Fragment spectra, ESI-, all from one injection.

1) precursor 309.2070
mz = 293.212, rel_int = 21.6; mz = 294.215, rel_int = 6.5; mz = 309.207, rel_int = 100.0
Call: The ion is C18H29O4-. This scan alone may not settle the call.

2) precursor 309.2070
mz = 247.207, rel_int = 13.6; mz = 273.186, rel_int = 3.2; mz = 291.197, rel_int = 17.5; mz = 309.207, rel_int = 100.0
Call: A weak lead: FA 18:3;O2, C18H30O4, [M-H]-. Estimated probability 0.50.
Peak assignments: 247.207 = C17H27O- loss of CH2O3 | 273.186 = C18H25O2- loss of 2 H2O | 291.197 = C18H27O3- loss of H2O | 309.207 = C18H29O4- precursor

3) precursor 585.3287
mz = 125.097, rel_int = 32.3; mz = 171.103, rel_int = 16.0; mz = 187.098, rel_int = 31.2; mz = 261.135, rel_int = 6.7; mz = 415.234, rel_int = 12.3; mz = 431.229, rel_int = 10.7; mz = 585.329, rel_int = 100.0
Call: Ion formula probably C30H49O11-.
Peak assignments: 125.097 = C8H13O- | 171.103 = C9H15O3- | 187.098 = C9H15O4- | 261.135 = C12H21O6- | 415.234 = C21H35O8- | 431.229 = C21H35O9- | 585.329 = C30H49O11- precursor

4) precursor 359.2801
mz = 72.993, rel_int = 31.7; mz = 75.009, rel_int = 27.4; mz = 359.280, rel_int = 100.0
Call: C20H39O5-; most likely C20H40O5 as [M-H]-. No structure assigned. Estimated probability 0.97.
Ranked candidates for C20H40O5 [M-H]-: O=C(O)C(O)C(O)CCCCCCCCCCCCCCCCCO (in silico) 0.08 | CCCCCCCCCCCCCCCCC(O)C(O)C(O)C(=O)O (in silico) 0.07 | not listed 0.85
Peak assignments: 72.993 = C2HO3- | 75.009 = C2H3O3- | 359.280 = C20H39O5- precursor

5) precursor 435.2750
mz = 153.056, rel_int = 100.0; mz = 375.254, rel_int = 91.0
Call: The ion is C25H39O6-. This scan alone may not settle the call. Estimated probability 0.97.
Peak assignments: 153.056 = C8H9O3- | 375.254 = C23H35O4- loss of C2H4O2

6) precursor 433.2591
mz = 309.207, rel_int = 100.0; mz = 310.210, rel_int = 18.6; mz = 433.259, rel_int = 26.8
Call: Ion formula probably C25H37O6-. Estimated probability 0.83.
Peak assignments: 309.207 = C18H29O4- | 433.259 = C25H37O6- precursor

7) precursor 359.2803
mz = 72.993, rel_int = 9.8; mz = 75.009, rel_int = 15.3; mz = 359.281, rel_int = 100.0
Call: C20H39O5-; most likely C20H40O5 as [M-H]-. No structure assigned. Estimated probability 0.97.
Ranked candidates for C20H40O5 [M-H]-: O=C(O)C(O)C(O)CCCCCCCCCCCCCCCCCO (in silico) 0.08 | CCCCCCCCCCCCCCCCC(O)C(O)C(O)C(=O)O (in silico) 0.07 | not listed 0.85
Peak assignments: 72.993 = C2HO3- | 75.009 = C2H3O3- | 359.281 = C20H39O5- precursor

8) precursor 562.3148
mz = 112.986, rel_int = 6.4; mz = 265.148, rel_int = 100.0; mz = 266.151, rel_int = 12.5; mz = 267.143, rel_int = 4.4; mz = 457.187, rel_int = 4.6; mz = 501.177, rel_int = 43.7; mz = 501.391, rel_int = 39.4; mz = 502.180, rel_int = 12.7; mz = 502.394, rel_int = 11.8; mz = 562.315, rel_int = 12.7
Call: The ion is C27H49NO9P-. This scan alone may not settle the call.

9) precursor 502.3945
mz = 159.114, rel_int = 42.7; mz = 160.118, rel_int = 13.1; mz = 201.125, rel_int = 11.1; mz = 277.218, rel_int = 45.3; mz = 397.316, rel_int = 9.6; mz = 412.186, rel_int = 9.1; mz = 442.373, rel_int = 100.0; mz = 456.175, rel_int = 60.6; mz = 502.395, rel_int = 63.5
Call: Precursor loses C2H4O2 to 442.373. Low-mass fragments fit 159.114 C7H15N2O2-.

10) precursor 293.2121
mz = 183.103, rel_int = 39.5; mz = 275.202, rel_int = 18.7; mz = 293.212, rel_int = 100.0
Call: A weak lead: FA 18:3;O, C18H30O3, [M-H]-. Estimated probability 0.53.
Peak assignments: 183.103 = C10H15O3- | 275.202 = C18H27O2- loss of H2O | 293.212 = C18H29O3- precursor

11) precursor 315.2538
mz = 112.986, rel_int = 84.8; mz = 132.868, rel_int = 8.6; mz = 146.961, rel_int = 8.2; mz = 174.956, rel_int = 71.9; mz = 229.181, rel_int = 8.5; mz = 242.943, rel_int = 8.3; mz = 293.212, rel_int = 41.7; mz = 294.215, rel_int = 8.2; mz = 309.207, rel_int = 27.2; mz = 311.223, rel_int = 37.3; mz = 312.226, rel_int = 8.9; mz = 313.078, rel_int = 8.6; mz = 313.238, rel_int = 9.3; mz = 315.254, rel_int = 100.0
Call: Ion formula probably C18H35O4-. Possibly formed in the source. Some main peaks are unassigned, so the spectrum may be mixed.

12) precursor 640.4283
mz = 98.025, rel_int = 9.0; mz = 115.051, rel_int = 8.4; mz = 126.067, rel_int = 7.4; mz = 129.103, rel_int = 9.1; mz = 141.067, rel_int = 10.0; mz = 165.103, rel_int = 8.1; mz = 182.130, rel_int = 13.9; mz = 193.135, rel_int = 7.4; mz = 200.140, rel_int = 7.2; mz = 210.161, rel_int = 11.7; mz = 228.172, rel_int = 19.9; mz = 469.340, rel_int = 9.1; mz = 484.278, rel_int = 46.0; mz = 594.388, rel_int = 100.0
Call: Precursor loses C2H6O to 594.388. Low-mass fragments fit 165.103 C9H13N2O-, 141.067 C6H9N2O2-, 129.103 C6H13N2O-, 126.067 C5H8N3O-, 115.051 C4H7N2O2-, 98.025 C4H4NO2-. Candidate ion formulas, none certain: C32H58N5O8- (score 0.40, explains 100%).

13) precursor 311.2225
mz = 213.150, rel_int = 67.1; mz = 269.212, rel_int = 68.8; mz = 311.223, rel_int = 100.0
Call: C18H31O4-; most likely C18H32O4 as [M-H]-. No structure assigned. Estimated probability 0.81.
Peak assignments: 213.150 = C12H21O3- loss of C6H10O | 269.212 = C16H29O3- loss of C2H2O | 311.223 = C18H31O4- precursor

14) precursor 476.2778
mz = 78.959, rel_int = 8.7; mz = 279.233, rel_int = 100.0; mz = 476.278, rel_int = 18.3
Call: C23H43NO7P-; most likely C23H44NO7P as [M-H]-. No structure assigned. Estimated probability 0.98.
Peak assignments: 78.959 = O3P- | 279.233 = C18H31O2- | 476.278 = C23H43NO7P- precursor

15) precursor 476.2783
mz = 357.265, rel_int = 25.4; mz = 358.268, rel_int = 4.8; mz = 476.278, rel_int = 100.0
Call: The ion is C23H43NO7P-. This scan alone may not settle the call.

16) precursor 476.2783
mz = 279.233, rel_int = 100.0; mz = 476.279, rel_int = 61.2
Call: C23H43NO7P-; most likely C23H44NO7P as [M-H]-. No structure assigned. Likely class: Glycerophospholipids. Estimated probability 1.00.
Peak assignments: 279.233 = C18H31O2- | 476.279 = C23H43NO7P- precursor

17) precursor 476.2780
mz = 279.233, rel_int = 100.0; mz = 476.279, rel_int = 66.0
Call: C23H43NO7P-; most likely C23H44NO7P as [M-H]-. No structure assigned. Estimated probability 1.00.
Peak assignments: 279.233 = C18H31O2- | 476.279 = C23H43NO7P- precursor

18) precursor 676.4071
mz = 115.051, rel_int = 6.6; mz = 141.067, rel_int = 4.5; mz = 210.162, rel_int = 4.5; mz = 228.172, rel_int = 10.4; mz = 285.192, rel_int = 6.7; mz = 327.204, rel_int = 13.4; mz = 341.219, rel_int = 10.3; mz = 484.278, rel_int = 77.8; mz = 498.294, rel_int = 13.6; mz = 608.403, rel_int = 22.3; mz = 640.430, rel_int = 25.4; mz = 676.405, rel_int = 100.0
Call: Precursor loses HCl to 640.430. Low-mass fragments fit 141.067 C6H9N2O2-, 115.051 C4H7N2O2-.

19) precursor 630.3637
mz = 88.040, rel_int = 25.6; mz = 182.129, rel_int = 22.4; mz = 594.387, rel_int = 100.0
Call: C30H53ClN5O7-; most likely C30H53N5O7 as [M+Cl]-. No structure assigned. Estimated probability 0.86.
Ranked candidates for C30H53N5O7 [M+Cl]-: emericellamide C, CCCCCCCC1OC(=O)C(C)NC(=O)C(C)NC(=O)C(CC(C)C)NC(=O)C(C(C)C)NC(=O)CNC(=O)C1C 0.10 | emericellamide D, CCCCCCC(C)C1CC(=O)NCC(=O)NC(C(C)C)C(=O)NC(CC(C)C)C(=O)NC(C)C(=O)NC(C)C(=O)O1 0.06 | not listed 0.84
Peak assignments: 88.040 = C3H6NO2- | 182.129 = C9H16N3O- | 594.387 = C30H52N5O7- loss of HCl

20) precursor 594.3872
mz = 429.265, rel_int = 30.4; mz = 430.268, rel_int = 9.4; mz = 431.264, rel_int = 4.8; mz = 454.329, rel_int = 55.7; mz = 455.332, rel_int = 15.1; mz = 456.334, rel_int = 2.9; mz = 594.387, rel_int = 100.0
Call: C30H52N5O7-; most likely C30H53N5O7 as [M-H]-. No structure assigned. This scan alone may not settle the call. Estimated probability 0.92.
Ranked candidates for C30H53N5O7 [M-H]-: emericellamide C, CCCCCCCC1OC(=O)C(C)NC(=O)C(C)NC(=O)C(CC(C)C)NC(=O)C(C(C)C)NC(=O)CNC(=O)C1C 0.05 | CCCCCCCCCC1OC(=O)C(C)NC(=O)C(C)NC(=O)C(CC(C)C)NC(=O)C(C(C)C)NC(=O)CNC1=O (in silico) 0.04 | emericellamide D, CCCCCCC(C)C1CC(=O)NCC(=O)NC(C(C)C)C(=O)NC(CC(C)C)C(=O)NC(C)C(=O)NC(C)C(=O)O1 0.03 | CCCCCCC(C)C1OC(=O)CNC(=O)C(C)NC(=O)C(CC(C)C)NC(=O)C(C(C)C)NC(=O)CNC(=O)C1C 0.03 | not listed 0.85
Peak assignments: 429.265 = C26H37O5- | 454.329 = C24H44N3O5- | 594.387 = C30H52N5O7- precursor

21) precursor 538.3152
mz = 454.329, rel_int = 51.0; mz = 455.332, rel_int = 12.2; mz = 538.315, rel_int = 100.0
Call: Ion formula probably C25H49NO9P-.

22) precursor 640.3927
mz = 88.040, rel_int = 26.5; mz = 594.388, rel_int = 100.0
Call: Ion formula probably C31H54N5O9-. Estimated probability 0.86.
Peak assignments: 88.040 = C3H6NO2- | 594.388 = C30H52N5O7- loss of CH2O2

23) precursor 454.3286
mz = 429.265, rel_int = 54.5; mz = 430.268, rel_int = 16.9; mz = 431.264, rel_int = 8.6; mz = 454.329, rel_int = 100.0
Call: Ion formula probably C24H44N3O5-. This scan alone may not settle the call.

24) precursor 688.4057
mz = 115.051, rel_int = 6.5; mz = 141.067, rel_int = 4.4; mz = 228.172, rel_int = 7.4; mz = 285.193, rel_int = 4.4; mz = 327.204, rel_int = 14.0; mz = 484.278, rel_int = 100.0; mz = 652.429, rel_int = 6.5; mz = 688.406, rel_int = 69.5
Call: Low-mass fragments fit 115.051 C4H7N2O2-. Candidate ion formulas, none certain: C33H59ClN5O8- (score 0.15, explains 100%).

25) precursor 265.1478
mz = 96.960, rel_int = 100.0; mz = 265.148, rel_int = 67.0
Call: [M-H]- of C12H26O4S; probably Dodecyl sulfate, CCCCCCCCCCCCOS(=O)(=O)O or a near isomer. Estimated probability 0.71.
Ranked candidates for C12H26O4S [M-H]-: Dodecyl sulfate, CCCCCCCCCCCCOS(=O)(=O)O 0.71 | not listed 0.29
Peak assignments: 96.960 = HO4S- | 265.148 = C12H25O4S- precursor

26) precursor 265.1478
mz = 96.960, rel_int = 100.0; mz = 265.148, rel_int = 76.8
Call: [M-H]- of C12H26O4S; probably Dodecyl sulfate, CCCCCCCCCCCCOS(=O)(=O)O or a near isomer. Estimated probability 0.79.
Ranked candidates for C12H26O4S [M-H]-: Dodecyl sulfate, CCCCCCCCCCCCOS(=O)(=O)O 0.79 | not listed 0.21
Peak assignments: 96.960 = HO4S- | 265.148 = C12H25O4S- precursor

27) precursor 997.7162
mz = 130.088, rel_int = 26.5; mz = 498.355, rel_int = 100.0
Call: The ion is C52H97N6O12-. This ion alone may not settle the call. Estimated probability 0.95.
Peak assignments: 130.088 = C6H12NO2- | 498.355 = C26H48N3O6-

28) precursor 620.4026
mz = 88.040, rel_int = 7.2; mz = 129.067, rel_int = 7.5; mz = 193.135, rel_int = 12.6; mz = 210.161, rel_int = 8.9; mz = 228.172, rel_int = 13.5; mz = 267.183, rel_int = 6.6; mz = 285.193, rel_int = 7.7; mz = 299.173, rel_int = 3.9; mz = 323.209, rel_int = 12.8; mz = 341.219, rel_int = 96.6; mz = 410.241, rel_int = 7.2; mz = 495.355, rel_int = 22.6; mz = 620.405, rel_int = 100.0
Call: C32H54N5O7-; most likely C32H55N5O7 as [M-H]-. No structure assigned. Estimated probability 0.86.
Peak assignments: 88.040 = C3H6NO2- | 129.067 = C5H9N2O2- | 193.135 = C11H17N2O- | 210.161 = C11H20N3O- | 228.172 = C11H22N3O2- | 267.183 = C13H23N4O2- | 285.193 = C13H25N4O3- | 299.173 = C13H23N4O4- | 323.209 = C16H27N4O3- | 341.219 = C16H29N4O4- | 410.241 = C19H32N5O5- | 495.355 = C26H47N4O5- | 620.405 = C32H54N5O7- precursor

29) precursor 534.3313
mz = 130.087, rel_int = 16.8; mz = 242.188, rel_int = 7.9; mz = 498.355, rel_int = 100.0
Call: C26H49ClN3O6-; most likely C26H49N3O6 as [M+Cl]-. No structure assigned. This ion alone may not settle the call. Estimated probability 0.92.
Peak assignments: 130.087 = C6H12NO2- | 242.188 = C12H24N3O2- | 498.355 = C26H48N3O6- loss of HCl
